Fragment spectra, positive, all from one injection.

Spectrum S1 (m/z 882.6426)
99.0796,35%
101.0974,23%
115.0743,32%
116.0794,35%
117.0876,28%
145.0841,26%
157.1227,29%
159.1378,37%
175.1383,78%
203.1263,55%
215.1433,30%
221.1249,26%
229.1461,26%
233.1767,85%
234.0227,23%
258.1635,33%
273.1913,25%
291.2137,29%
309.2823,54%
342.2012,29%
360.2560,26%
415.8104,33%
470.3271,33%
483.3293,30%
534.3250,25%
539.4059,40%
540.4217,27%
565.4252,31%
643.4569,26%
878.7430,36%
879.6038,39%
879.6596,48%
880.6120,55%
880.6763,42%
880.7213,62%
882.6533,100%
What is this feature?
Fragments with one fitting formula: 159.1378 C9H19O2+, 157.1227 C9H17O2+. Retention 11.0 min.

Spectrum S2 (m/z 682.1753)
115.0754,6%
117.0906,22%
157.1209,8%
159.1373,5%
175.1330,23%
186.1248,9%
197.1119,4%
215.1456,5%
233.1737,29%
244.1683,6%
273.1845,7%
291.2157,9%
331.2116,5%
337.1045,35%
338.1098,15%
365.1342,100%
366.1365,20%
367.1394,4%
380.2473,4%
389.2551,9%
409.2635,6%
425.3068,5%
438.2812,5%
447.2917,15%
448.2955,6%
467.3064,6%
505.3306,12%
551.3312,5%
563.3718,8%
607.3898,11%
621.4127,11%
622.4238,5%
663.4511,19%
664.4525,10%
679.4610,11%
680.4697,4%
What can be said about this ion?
Fragments with one fitting formula: 117.0906 C6H13O2+, 115.0754 C6H11O2+. Retention 12.8 min.

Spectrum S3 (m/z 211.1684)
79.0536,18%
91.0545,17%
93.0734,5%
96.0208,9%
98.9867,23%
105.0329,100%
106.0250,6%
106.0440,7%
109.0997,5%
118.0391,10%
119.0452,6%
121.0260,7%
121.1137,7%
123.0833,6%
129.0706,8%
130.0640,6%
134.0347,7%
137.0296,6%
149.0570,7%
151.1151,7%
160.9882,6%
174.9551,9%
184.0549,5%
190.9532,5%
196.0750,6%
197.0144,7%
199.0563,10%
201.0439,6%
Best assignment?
Best ion formula, uncertain: C13H23O2+. Retention 3.9 min.

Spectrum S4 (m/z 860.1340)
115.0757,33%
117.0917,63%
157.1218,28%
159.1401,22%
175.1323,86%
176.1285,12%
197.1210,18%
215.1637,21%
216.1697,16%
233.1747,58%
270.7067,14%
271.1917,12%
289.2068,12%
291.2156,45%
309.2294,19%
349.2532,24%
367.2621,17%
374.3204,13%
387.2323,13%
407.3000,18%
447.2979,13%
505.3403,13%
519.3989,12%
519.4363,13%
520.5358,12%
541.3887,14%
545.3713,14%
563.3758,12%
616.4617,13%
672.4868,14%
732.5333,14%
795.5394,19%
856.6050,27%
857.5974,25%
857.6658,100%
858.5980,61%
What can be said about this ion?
Fragments with one fitting formula: 157.1218 C9H17O2+, 115.0757 C6H11O2+. Retention 10.6 min.

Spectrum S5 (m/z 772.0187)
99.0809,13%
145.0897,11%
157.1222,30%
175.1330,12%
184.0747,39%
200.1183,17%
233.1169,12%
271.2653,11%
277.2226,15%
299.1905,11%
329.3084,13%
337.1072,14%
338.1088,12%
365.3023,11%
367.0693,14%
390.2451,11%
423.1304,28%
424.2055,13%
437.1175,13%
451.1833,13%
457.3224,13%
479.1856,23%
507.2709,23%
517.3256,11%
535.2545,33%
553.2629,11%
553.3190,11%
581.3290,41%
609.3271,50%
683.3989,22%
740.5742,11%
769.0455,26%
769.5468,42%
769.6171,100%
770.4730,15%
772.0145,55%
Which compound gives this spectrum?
Fragments with one fitting formula: 157.1222 C9H17O2+, 99.0809 C6H11O+. Retention 10.0 min.

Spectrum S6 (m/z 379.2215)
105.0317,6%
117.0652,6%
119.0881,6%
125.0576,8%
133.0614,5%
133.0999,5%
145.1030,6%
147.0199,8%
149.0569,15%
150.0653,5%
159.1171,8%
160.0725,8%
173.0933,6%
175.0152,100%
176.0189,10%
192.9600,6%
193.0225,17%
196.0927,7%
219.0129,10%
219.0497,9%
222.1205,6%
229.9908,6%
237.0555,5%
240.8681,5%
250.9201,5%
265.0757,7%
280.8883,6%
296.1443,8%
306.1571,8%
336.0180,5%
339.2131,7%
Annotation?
Tentative formulas, best first: C19H28N6NaO+ 0.29. Fragments with one fitting formula: 159.1171 C12H15+, 117.0652 C4H9N2O2+. Retention 6.7 min.

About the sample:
Organism or sample type: Homo sapiens
Instrument: maXis
Study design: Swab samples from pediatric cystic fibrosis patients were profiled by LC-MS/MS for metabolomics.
Clinical group: pediatric cystic fibrosis
Method: maXis LC-MS/MS
Study: Pediatric CF samples
